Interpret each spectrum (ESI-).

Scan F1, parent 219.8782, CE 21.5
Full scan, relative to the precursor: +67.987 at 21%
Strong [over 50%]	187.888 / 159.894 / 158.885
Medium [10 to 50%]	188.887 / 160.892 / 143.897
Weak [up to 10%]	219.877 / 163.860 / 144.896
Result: Likely inorganic or metal-containing ion. Observed at 1118 s.

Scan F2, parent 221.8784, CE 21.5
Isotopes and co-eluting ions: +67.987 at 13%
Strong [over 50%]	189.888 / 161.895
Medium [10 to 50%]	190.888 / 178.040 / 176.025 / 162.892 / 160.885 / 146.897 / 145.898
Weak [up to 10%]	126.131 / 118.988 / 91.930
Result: Likely inorganic or metal-containing ion. Observed at 1118 s.

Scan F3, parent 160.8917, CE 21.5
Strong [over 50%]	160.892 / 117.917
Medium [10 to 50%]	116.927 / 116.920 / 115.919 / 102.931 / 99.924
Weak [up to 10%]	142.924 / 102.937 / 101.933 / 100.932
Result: Likely inorganic or metal-containing ion. The spectrum may be mixed. Observed at 1120 s.

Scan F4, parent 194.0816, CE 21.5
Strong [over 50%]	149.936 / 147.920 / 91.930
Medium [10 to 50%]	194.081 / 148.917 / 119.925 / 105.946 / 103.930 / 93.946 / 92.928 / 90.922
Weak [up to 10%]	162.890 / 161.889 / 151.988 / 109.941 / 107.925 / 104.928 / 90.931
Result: Likely inorganic or metal-containing ion. The spectrum may be mixed. Observed at 1120 s.

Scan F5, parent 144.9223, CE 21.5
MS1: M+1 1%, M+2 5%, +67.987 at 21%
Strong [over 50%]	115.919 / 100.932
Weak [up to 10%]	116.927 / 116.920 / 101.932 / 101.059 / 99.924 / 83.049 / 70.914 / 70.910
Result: Likely inorganic or metal-containing ion. Observed at 1119 s.

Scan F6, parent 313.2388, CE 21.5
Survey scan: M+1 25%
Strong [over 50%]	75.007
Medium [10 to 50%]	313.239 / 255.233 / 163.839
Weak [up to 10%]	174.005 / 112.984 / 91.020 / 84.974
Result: Likely formula C18H34O4 ([M-H]-, ion C18H33O4-). Some main peaks are unassigned, so the spectrum may be mixed. Observed at 1119 s.

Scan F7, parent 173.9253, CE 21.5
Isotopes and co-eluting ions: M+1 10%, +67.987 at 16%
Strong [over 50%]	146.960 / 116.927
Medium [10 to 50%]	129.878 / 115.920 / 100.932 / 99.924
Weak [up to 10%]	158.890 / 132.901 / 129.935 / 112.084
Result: Likely inorganic or metal-containing ion. Observed at 1119 s.

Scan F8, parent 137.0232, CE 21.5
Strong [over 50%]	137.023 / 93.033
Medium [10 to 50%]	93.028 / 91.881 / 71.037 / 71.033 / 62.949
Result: Likely inorganic or metal-containing ion. This scan alone may not settle the call. Observed at 1119 s.

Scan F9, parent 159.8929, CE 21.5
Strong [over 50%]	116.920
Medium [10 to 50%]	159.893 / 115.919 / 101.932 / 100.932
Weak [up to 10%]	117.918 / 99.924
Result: Likely inorganic or metal-containing ion. The spectrum may be mixed. Observed at 1119 s.

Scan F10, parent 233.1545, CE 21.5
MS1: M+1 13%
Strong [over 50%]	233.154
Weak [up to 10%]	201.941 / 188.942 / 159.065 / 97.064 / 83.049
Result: Likely inorganic or metal-containing ion. This scan alone may not settle the call. Observed at 1120 s.

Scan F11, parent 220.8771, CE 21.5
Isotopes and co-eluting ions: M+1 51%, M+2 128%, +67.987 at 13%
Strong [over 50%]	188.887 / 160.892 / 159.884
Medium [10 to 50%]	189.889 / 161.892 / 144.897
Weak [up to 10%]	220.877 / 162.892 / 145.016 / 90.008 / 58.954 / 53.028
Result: Likely inorganic or metal-containing ion. Observed at 1118 s.

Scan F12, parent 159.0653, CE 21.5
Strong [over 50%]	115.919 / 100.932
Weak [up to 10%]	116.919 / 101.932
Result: Likely inorganic or metal-containing ion. The spectrum may be mixed. Observed at 1120 s.

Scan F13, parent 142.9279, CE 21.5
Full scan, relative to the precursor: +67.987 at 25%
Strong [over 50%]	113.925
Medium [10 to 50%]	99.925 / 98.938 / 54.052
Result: Likely inorganic or metal-containing ion. Observed at 1118 s.

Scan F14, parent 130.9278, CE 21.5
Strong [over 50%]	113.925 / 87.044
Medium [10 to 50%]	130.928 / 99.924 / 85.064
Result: Likely inorganic or metal-containing ion. The spectrum may be mixed. Observed at 1118 s.

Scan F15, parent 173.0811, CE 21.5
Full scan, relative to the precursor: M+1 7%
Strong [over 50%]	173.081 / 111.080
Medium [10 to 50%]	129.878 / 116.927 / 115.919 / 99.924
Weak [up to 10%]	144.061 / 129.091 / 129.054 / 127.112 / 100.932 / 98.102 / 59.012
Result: Likely inorganic or metal-containing ion. This scan alone may not settle the call. Observed at 1118 s.

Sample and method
Species: Solanum lycopersicum
Instrument: Thermo Q Exactive Plus Orbitrap
Strain: Moneymaker
Extract: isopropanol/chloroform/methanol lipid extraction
Material: roots
Method: C30 reversed phase, negative mode
Treatment: hypoxia (48 h waterlogging)
Study: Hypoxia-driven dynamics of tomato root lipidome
